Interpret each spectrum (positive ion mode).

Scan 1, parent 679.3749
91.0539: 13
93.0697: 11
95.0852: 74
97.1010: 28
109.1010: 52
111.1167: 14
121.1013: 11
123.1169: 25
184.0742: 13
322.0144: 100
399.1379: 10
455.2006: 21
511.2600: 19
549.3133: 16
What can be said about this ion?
By mass alone: 123.1169 C9H15+, 121.1013 C9H13+, 111.1167 C8H15+, 109.1010 C8H13+, 97.1010 C7H13+, 95.0852 C7H11+, 93.0697 C7H9+, 91.0539 C7H7+. It comes off at 3437 s.

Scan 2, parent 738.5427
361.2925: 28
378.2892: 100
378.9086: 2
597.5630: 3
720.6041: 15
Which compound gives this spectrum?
Composition C42H77NO7P+; not identified further. Class: Glycerophospholipids. This scan alone may not settle the call. It comes off at 3452 s.

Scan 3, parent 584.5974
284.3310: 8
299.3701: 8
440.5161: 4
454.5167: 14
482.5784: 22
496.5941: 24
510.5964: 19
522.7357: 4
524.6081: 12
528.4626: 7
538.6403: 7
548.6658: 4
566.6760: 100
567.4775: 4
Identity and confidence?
Reads as inorganic or metal-containing ion. It comes off at 3471 s.

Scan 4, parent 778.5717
292.3176: 3
385.3283: 4
386.3563: 7
387.3749: 4
389.4551: 47
390.3018: 100 C24H40NO3+
391.0342: 4
392.2971: 16 C27H38NO+
393.3028: 18 C27H39NO+•
394.3189: 9
637.6296: 11
759.7260: 3
760.6567: 19
Best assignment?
Composition C45H81NO7P+; not identified further. Class: Glycerophospholipids. This scan alone may not settle the call. It comes off at 3473 s.

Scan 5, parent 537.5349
254.2481: 6 C16H32NO+
271.2744: 2
281.2953: 23 C18H37N2+
282.2792: 100 C18H36NO+
299.3058: 36 C18H39N2O+
310.3106: 6 C20H40NO+
Identity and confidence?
[M+H]+ of C34H68N2O2; a weak lead is N-[2-(hexadecanoylamino)ethyl]hexadecanamide, CCCCCCCCCCCCCCCC(=O)NCCNC(=O)CCCCCCCCCCCCCCC or something close to it. Class: Fatty Acyls. It comes off at 3477 s.
Candidates for C34H68N2O2 [M+H]+, with the chance of each: N-[2-(hexadecanoylamino)ethyl]hexadecanamide, CCCCCCCCCCCCCCCC(=O)NCCNC(=O)CCCCCCCCCCCCCCC (0.57); CCCCCCCCCCCCCCCCCC(=O)NCCNC(=O)CCCCCCCCCCCCC (in silico) (0.04); other (0.39)

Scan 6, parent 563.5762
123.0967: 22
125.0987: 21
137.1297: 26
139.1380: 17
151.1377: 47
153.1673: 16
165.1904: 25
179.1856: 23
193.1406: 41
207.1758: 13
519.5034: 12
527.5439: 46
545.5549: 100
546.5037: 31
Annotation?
Composition C38H75O2+; not identified further. This scan alone may not settle the call. Some main peaks are unassigned, so the spectrum may be mixed. It comes off at 3482 s.

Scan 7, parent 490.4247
97.1010: 5 C7H13+
109.1013: 6 C8H13+
111.1165: 4
123.1170: 7 C9H15+
137.1329: 3
150.0490: 4
151.1123: 4 C10H15O+
181.1230: 3
207.1021: 8 C12H15O3+
222.1492: 7 C13H20NO2+
252.2688: 100 C17H34N+
430.3639: 6
434.4008: 5 C28H52NO2+ (loss of C3H4O)
472.4557: 6
What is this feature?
Best ion formula, uncertain: C31H56NO3+. This scan alone may not settle the call. It comes off at 3487 s.
Candidates for C31H52O3 [M+NH4]+, with the chance of each: alpha-TOCHOPHERYL ACETATE, CC(=O)Oc1c(C)c(C)c2c(c1C)CCC(C)(CCCC(C)CCCC(C)CCCC(C)C)O2 (0.26); other (0.74)

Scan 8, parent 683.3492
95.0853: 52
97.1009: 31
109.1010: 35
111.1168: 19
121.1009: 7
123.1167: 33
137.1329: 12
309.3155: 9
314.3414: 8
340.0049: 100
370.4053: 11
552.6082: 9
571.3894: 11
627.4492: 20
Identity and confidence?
By mass alone: 137.1329 C10H17+, 123.1167 C9H15+, 121.1009 C9H13+, 111.1168 C8H15+, 109.1010 C8H13+, 97.1009 C7H13+, 95.0853 C7H11+. It comes off at 3499 s.

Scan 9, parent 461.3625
95.0852: 15 C7H11+
97.1009: 14 C7H13+
109.1011: 34 C8H13+
111.1167: 13 C8H15+
121.1012: 17 C9H13+
123.1168: 36 C9H15+
125.0961: 11 C8H13O+
137.1325: 20 C10H17+
149.0234: 100 C8H5O3+
149.1327: 19 C11H17+
167.1430: 32 C11H19O+
177.1638: 8 C13H21+
191.1794: 19 C14H23+
443.4605: 16
What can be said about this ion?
C29H49O4+; most likely C29H48O4 as [M+H]+. No structure assigned. It comes off at 3504 s.

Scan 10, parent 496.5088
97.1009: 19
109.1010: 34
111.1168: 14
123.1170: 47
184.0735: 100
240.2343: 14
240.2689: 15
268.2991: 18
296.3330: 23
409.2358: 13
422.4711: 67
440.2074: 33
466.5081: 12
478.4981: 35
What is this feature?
Neutral losses: H2O to 478.4981. By mass alone: 123.1170 C9H15+, 111.1168 C8H15+, 109.1010 C8H13+, 97.1009 C7H13+. It comes off at 3511 s.

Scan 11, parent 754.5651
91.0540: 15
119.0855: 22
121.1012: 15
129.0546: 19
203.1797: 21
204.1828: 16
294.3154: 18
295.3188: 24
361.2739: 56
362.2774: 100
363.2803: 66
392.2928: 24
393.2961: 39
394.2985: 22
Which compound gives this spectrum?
By mass alone: 121.1012 C9H13+, 119.0855 C9H11+, 91.0540 C7H7+. It comes off at 3519 s.

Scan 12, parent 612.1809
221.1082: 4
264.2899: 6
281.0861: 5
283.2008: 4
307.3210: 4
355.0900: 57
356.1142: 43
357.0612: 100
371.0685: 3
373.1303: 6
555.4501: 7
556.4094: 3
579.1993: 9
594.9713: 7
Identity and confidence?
Reads as siloxane background ion. This scan alone may not settle the call. It comes off at 3535 s.

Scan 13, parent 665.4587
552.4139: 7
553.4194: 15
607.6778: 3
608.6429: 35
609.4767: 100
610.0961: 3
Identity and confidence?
Best ion formula, uncertain: C42H64O4P+. The selected precursor is its M+2 isotope peak. It comes off at 3546 s.

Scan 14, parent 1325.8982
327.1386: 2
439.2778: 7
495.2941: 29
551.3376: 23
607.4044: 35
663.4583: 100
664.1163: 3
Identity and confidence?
Best ion formula, uncertain: C84H127O8P2+. Another ion of the same compound would help confirm this. Some main peaks are unassigned, so the spectrum may be mixed. It comes off at 3554 s.

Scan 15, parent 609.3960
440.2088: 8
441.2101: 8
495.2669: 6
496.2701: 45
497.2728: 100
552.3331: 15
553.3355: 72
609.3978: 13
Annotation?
Best ion formula, uncertain: C38H56O4P+. The selected precursor is its M+2 isotope peak. It comes off at 3554 s.

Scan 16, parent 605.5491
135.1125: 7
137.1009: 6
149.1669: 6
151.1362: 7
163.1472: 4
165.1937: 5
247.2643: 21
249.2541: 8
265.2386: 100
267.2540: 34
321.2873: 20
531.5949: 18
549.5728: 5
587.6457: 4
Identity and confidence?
Composition C39H73O4+; not identified further. This scan alone may not settle the call. It comes off at 3557 s.

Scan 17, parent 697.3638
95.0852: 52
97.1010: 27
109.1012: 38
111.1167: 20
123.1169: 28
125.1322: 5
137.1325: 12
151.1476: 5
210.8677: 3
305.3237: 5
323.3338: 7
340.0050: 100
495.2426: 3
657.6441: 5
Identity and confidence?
By mass alone: 151.1476 C11H19+, 137.1325 C10H17+, 123.1169 C9H15+, 111.1167 C8H15+, 109.1012 C8H13+, 97.1010 C7H13+, 95.0852 C7H11+. It comes off at 3579 s.

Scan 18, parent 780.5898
292.3106: 2
364.2859: 10 C22H38NO3+
387.3747: 3
388.3707: 4
389.7022: 8
390.3356: 100 C25H44NO2+
391.3071: 38
392.2820: 14
393.2649: 13
394.2662: 5
417.3762: 6
418.3316: 7 C26H44NO3+
639.6172: 14
762.6684: 20
Best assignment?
Probably PE 40:3, C45H84NO8P, as [M+H-H2O]+. It comes off at 3598 s.

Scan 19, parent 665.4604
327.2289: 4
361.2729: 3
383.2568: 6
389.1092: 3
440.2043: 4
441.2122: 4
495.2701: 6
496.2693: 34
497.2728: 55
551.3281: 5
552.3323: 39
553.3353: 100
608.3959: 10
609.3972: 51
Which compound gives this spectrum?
Best ion formula, uncertain: C42H64O4P+. The selected precursor is its M+2 isotope peak. It comes off at 3606 s.

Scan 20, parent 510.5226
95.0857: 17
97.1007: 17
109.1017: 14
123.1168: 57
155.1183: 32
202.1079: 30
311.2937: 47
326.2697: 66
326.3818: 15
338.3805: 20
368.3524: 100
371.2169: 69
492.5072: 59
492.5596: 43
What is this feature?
Best ion formula, uncertain: C33H68NO2+. This scan alone may not settle the call. It comes off at 3607 s.

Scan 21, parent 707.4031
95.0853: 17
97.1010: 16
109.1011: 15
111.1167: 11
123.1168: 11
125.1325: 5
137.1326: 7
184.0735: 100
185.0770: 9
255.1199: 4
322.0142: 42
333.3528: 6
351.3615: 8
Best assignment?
By mass alone: 137.1326 C10H17+, 123.1168 C9H15+, 111.1167 C8H15+, 109.1011 C8H13+, 97.1010 C7H13+, 95.0853 C7H11+. It comes off at 3613 s.

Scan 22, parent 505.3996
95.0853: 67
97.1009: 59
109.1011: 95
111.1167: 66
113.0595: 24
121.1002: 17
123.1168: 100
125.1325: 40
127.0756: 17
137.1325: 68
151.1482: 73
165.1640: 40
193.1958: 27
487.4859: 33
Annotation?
By mass alone: 165.1640 C12H21+, 151.1482 C11H19+, 137.1325 C10H17+, 127.0756 C7H11O2+, 125.1325 C9H17+, 123.1168 C9H15+, 111.1167 C8H15+, 109.1011 C8H13+, 97.1009 C7H13+, 95.0853 C7H11+. It comes off at 3615 s.

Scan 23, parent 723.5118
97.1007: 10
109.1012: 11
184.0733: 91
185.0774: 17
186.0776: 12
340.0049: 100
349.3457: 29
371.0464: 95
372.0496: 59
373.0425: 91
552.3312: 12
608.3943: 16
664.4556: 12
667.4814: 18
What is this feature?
By mass alone: 109.1012 C8H13+, 97.1007 C7H13+. It comes off at 3626 s.

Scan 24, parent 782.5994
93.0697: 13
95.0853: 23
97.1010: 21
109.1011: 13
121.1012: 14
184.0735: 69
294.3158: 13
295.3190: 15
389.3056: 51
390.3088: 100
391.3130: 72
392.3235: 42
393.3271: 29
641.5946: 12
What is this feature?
By mass alone: 121.1012 C9H13+, 109.1011 C8H13+, 97.1010 C7H13+, 95.0853 C7H11+, 93.0697 C7H9+. It comes off at 3627 s.

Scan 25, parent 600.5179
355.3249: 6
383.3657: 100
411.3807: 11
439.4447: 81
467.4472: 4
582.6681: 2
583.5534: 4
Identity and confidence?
Composition C35H70NO6+; not identified further. This scan alone may not settle the call. Some main peaks are unassigned, so the spectrum may be mixed. It comes off at 3642 s.

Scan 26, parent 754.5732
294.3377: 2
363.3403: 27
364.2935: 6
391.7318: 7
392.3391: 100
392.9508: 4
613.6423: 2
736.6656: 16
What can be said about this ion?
Best ion formula, uncertain: C43H81NO7P+. It comes off at 3646 s.

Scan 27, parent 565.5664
267.2689: 5 C18H35O+
281.2958: 22 C18H37N2+
282.2796: 96 C18H36NO+
283.2829: 9
296.3317: 3
299.3062: 31 C18H39N2O+
300.3078: 2
309.3270: 22 C20H41N2+
310.3109: 100 C20H40NO+
311.3144: 10
327.3375: 29 C20H43N2O+
328.3407: 3
548.5774: 4
565.5691: 3 C36H73N2O2+ (precursor)
Annotation?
Likely N-[2-(hexadecanoylamino)ethyl]octadecanamide, CCCCCCCCCCCCCCCCCC(=O)NCCNC(=O)CCCCCCCCCCCCCCC or a close isomer (C36H72N2O2, [M+H]+). It comes off at 3655 s.
Candidates for C36H72N2O2 [M+H]+, with the chance of each: N-[2-(hexadecanoylamino)ethyl]octadecanamide, CCCCCCCCCCCCCCCCCC(=O)NCCNC(=O)CCCCCCCCCCCCCCC (0.73); other (0.27)

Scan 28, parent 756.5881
339.2748: 6
364.2518: 11
367.3109: 24
390.2544: 100
392.2817: 4
393.3124: 7 C21H46O4P+
418.3121: 32
444.3095: 5 C20H47NO7P+
446.3211: 7
615.5914: 25
738.6453: 21
Identity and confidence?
Probably PE 38:1, C43H84NO8P, as [M+H-H2O]+. This scan alone may not settle the call. It comes off at 3667 s.

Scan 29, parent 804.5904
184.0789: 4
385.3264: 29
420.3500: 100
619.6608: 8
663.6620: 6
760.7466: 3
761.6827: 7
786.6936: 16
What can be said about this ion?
Composition C47H83NO7P+; not identified further. Class: Glycerophospholipids. This scan alone may not settle the call. It comes off at 3668 s.

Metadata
Species: Homo sapiens
Mass spectrometer: LTQ Orbitrap Velos
This injection: treatment: mock infection; method: lipidomics, positive mode, HSS T3 column, LTQ Orbitrap Velos; extract: MPLEx chloroform phase (lipids); time: 48 h; material: primary human microvascular endothelial cells
Title: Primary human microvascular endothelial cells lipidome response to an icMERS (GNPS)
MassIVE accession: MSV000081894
